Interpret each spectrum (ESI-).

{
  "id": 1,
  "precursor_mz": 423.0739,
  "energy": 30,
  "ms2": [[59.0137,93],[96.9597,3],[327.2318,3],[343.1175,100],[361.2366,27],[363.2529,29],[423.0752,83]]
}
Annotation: Best ion formula, uncertain: C19H19O9S-. Another ion of the same compound would help confirm this. The spectrum may be mixed. RT = 4.1 min.
Fragment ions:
- 59.0137 C2H3O2-
- 343.1175 C19H19O6- (SO3 lost)
- 423.0752 C19H19O9S- precursor

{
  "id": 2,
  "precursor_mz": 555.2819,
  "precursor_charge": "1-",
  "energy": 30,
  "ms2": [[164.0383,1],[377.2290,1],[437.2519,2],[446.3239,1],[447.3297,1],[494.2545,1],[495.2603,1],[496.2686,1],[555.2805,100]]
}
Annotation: Best ion formula, uncertain: C28H44ClN2O7-. Another ion of the same compound would help confirm this. RT = 4.1 min

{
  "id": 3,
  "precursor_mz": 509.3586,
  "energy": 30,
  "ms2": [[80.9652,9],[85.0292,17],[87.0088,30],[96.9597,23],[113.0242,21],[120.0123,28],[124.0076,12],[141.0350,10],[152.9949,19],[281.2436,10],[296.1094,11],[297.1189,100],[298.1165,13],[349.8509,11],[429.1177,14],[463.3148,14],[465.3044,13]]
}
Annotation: Low-mass fragments fit 113.0242 C5H5O3-, 87.0088 C3H3O3-, 85.0292 C4H5O2-. RT = 4.1 min

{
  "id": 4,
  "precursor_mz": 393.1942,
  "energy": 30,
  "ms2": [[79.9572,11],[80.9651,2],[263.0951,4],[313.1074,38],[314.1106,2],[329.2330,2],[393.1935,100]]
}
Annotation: Composition C18H33O7S-; not identified further. A better scan would help confirm this. RT = 4.1 min

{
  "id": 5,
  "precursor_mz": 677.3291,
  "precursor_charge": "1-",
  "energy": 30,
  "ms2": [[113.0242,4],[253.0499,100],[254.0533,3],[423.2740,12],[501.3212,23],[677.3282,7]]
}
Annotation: Ranked ion formulas (unconfirmed): C34H49N2O12- 0.08. RT = 4.2 min

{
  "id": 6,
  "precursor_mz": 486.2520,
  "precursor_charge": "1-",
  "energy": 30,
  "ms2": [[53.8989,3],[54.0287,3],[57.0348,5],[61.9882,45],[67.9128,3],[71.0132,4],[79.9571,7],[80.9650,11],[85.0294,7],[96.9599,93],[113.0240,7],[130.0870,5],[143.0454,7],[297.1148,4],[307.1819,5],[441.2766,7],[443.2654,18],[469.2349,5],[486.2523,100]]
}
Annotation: Ranked ion formulas (unconfirmed): C24H40NO7S- 0.83. Assuming C24H40NO7S-: assigned ions: 130.0870 C6H12NO2-, 113.0240 C5H5O3-, 96.9599 HO4S-, 85.0294 C4H5O2-, 80.9650 HO3S-, 57.0348 C3H5O-. RT = 4.2 min

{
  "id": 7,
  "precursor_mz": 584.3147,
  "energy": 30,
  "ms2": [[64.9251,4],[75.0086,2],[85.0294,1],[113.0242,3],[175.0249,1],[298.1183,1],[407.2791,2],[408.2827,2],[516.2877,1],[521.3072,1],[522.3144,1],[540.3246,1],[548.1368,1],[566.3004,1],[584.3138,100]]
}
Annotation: Composition C30H47O11-; not identified further. What was isolated is the M+1 isotope of that ion. RT = 4.2 min

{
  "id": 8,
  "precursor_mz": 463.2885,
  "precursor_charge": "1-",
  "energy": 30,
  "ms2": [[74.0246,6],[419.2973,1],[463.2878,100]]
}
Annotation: Ion C26H40NO6-, likely [M-H]- of C26H41NO6; structure open. What was isolated is the M+1 isotope of that ion. RT = 4.3 min

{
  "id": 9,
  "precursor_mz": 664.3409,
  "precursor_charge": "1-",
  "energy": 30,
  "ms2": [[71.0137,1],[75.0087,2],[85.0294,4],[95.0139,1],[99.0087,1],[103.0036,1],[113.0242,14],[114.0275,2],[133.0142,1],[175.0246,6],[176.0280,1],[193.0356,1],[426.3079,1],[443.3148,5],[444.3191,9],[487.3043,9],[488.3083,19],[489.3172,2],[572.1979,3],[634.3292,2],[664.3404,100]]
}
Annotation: Ion C35H51O12-, likely [M-H]- of C35H52O12; structure open. What was isolated is the M+1 isotope of that ion. RT = 4.4 min

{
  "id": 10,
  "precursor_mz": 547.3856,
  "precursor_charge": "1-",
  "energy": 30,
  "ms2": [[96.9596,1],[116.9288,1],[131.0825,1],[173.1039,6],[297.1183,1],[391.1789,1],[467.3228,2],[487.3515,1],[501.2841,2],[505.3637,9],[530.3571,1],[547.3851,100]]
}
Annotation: [M-H]- of C30H52N4O5; probably Arg-UDCA, CC(CCC(=O)NC(CCCNC(=N)N)C(=O)O)C1CCC2C3C(O)CC4CC(O)CCC4(C)C3CCC12C or a near isomer. RT = 4.4 min.
Fragment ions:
- 131.0825 C5H11N2O2-
- 173.1039 C6H13N4O2-
- 467.3228 C24H43N4O5- (C6H8 lost)
- 505.3637 C29H49N2O5- (CH2N2 lost)
- 547.3851 C30H51N4O5- precursor

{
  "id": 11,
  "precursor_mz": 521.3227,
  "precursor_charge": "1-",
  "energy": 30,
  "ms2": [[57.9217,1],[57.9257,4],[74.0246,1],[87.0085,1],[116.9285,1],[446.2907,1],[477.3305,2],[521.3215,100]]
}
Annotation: Composition C28H45N2O7-; not identified further. A better scan would help confirm this. RT = 4.4 min

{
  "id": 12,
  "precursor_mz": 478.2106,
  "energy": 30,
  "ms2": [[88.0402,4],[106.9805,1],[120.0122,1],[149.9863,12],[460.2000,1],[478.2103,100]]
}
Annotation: Ranked ion formulas (unconfirmed): C21H36NO9S- 0.74. The first would be C21H37NO9S as [M-H]-. Assuming C21H36NO9S-: fragments: 460.2000 C21H34NO8S-, 149.9863 C3H4NO4S-, 120.0122 C3H6NO2S-, 106.9805 C2H3O3S-, 88.0402 C3H6NO2-. RT = 4.4 min

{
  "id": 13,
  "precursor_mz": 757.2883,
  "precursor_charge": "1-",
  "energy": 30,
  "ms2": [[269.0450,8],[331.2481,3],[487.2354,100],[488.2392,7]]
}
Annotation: Ranked ion formulas (unconfirmed): C41H46N2O10P- 0.09. RT = 4.4 min

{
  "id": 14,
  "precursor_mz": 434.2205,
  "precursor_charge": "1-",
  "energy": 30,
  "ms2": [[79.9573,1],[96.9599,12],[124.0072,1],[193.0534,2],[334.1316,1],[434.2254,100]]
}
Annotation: Ranked ion formulas (unconfirmed): C20H36NO7S- 0.31. RT = 4.5 min

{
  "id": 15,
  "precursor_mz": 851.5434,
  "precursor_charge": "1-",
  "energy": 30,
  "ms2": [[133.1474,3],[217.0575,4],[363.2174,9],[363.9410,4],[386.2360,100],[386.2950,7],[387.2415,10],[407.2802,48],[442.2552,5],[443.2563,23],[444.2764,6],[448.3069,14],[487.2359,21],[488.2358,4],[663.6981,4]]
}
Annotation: Composition C48H80ClO10-; not identified further. Another ion of the same compound would help confirm this. RT = 4.6 min

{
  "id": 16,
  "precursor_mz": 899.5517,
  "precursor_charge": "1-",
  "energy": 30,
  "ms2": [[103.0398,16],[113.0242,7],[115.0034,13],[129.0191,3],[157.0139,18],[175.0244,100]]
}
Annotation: Low-mass fragments fit 157.0139 C6H5O5-, 115.0034 C4H3O4-, 113.0242 C5H5O3-, 103.0398 C4H7O3-. RT = 4.6 min

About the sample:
Species: Mus musculus
Acquired on: Thermo Orbitrap Exploris 120
Sample metadata: strain: C57BL/6J; time: 8 weeks; material: ileal contents; treatment: sodium fluoride (gavage); dose: 24 mg/kg; extract: 80% methanol-water
Dataset: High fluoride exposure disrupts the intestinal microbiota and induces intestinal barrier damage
